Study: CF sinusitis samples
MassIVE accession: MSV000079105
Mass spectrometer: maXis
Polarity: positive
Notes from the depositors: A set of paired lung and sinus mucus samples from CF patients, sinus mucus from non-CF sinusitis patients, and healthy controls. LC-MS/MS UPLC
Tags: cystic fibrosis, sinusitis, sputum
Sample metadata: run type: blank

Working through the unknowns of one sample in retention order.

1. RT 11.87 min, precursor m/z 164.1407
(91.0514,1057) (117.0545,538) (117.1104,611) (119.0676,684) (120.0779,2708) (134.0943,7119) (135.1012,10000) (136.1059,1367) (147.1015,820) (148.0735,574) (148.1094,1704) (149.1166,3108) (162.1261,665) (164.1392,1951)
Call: No formula scored well. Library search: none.

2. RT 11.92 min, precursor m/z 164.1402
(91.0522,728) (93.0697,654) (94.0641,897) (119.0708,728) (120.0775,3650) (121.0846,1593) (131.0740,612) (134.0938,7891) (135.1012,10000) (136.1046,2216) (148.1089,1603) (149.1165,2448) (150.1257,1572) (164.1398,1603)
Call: Tentative formulas, best first: C6H18N3O2+, score 0.21. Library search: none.

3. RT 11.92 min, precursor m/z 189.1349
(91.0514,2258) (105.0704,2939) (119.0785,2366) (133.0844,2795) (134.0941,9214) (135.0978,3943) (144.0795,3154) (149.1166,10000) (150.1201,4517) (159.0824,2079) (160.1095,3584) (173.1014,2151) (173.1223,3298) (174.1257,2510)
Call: No formula scored well. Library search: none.

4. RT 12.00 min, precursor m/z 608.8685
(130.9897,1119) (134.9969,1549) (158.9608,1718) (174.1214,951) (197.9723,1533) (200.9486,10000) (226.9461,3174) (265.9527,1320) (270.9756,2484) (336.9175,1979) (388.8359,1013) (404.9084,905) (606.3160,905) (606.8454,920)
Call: Reads as inorganic or metal-containing ion.

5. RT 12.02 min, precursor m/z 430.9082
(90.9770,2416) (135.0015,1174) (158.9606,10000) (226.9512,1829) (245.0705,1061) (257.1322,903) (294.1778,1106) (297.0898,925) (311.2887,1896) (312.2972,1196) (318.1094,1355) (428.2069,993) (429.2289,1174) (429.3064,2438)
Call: Reads as inorganic or metal-containing ion. A better scan would help confirm this.

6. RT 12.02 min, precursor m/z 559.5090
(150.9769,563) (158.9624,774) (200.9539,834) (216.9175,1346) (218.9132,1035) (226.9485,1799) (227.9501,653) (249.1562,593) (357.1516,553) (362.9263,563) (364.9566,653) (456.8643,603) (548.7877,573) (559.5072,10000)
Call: Reads as inorganic or metal-containing ion.

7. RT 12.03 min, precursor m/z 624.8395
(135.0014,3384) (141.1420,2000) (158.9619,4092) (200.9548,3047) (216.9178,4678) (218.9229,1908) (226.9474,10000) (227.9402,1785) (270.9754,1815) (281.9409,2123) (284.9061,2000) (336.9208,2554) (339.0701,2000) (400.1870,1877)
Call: Reads as inorganic or metal-containing ion.

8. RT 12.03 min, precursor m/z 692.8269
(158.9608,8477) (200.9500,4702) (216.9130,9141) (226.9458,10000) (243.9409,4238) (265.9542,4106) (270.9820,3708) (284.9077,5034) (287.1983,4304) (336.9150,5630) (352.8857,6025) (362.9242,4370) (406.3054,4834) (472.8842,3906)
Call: Reads as inorganic or metal-containing ion.

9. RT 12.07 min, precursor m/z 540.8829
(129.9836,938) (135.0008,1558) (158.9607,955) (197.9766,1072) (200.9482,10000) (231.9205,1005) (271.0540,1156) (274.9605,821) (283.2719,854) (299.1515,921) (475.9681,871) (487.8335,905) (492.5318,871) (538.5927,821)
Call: Reads as inorganic or metal-containing ion.

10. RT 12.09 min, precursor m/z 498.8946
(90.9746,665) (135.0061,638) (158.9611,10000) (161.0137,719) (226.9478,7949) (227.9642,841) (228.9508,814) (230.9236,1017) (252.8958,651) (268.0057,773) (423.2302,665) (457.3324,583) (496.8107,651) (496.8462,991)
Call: Reads as inorganic or metal-containing ion.

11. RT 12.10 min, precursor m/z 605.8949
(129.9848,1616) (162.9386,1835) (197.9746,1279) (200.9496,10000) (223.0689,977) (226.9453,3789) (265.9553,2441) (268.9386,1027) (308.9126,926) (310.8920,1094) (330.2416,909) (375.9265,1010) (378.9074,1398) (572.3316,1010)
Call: Reads as inorganic or metal-containing ion.

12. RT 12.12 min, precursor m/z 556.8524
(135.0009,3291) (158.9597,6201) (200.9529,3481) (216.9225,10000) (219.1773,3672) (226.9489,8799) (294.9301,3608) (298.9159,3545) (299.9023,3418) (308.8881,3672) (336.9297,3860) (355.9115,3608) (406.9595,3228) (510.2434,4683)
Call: Reads as inorganic or metal-containing ion.

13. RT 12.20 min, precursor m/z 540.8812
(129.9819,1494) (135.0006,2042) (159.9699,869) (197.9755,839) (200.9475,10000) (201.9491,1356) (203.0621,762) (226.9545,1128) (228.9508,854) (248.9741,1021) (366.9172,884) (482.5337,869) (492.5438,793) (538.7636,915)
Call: Reads as inorganic or metal-containing ion.

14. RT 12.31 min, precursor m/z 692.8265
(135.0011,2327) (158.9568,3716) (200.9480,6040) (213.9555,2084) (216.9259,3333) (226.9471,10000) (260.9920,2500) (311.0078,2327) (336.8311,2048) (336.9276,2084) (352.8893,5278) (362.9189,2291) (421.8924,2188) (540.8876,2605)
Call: Reads as inorganic or metal-containing ion.

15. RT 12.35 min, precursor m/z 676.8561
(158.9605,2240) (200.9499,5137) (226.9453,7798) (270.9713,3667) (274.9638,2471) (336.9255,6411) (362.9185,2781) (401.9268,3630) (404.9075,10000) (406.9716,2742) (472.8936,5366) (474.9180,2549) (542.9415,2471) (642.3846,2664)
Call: Reads as inorganic or metal-containing ion.
